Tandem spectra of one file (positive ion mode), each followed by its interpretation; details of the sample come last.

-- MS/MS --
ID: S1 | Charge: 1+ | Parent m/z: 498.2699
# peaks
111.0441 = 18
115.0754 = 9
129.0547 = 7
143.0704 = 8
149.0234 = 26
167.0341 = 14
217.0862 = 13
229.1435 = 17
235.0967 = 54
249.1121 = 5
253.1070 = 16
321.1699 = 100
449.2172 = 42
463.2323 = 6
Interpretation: C25H40NO9+; most likely C25H36O9 as [M+NH4]+. No structure assigned. It comes off at 613 s.
Peak assignments: 111.0441 C6H7O2+; 115.0754 C6H11O2+; 129.0547 C6H9O3+; 143.0704 C7H11O3+; 149.0234 C8H5O3+; 167.0341 C8H7O4+; 217.0862 C13H13O3+; 229.1435 C12H21O4+; 235.0967 C13H15O4+; 249.1121 C14H17O4+; 253.1070 C13H17O5+; 321.1699 C18H25O5+; 449.2172 C24H33O8+ (loss of CH7NO); 463.2323 C25H35O8+ (loss of H2O + NH3)

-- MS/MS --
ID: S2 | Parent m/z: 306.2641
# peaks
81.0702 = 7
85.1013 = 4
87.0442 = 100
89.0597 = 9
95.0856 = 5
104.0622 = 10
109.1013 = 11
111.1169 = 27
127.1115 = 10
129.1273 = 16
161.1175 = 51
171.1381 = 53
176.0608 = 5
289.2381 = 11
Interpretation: C16H36NO4+; most likely C16H32O4 as [M+NH4]+. No structure assigned. It comes off at 652 s.
Peak assignments: 81.0702 C6H9+; 85.1013 C6H13+; 87.0442 C4H7O2+; 95.0856 C7H11+; 109.1013 C8H13+; 111.1169 C8H15+; 127.1115 C8H15O+; 129.1273 C8H17O+; 161.1175 C8H17O3+; 289.2381 C16H33O4+ (loss of NH3)

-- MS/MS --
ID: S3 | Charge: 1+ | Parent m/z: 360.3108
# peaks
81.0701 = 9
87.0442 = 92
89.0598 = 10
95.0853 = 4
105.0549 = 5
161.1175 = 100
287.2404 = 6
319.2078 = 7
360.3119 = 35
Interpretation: Best ion formula, uncertain: C20H42NO4+. Another ion of the same compound would help confirm this. It comes off at 659 s.
Peak assignments: 81.0701 C6H9+; 87.0442 C4H7O2+; 95.0853 C7H11+; 105.0549 C4H9O3+; 161.1175 C8H17O3+; 360.3119 C20H42NO4+ (precursor)

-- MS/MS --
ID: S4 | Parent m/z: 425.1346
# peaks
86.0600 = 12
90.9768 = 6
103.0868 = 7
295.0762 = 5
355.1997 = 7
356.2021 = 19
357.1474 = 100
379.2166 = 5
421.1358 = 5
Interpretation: By mass alone: 103.0868 C4H11N2O+, 86.0600 C4H8NO+. It comes off at 786 s.

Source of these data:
Source given for the study: environmental samples
Instrument: Q Exactive
Preparation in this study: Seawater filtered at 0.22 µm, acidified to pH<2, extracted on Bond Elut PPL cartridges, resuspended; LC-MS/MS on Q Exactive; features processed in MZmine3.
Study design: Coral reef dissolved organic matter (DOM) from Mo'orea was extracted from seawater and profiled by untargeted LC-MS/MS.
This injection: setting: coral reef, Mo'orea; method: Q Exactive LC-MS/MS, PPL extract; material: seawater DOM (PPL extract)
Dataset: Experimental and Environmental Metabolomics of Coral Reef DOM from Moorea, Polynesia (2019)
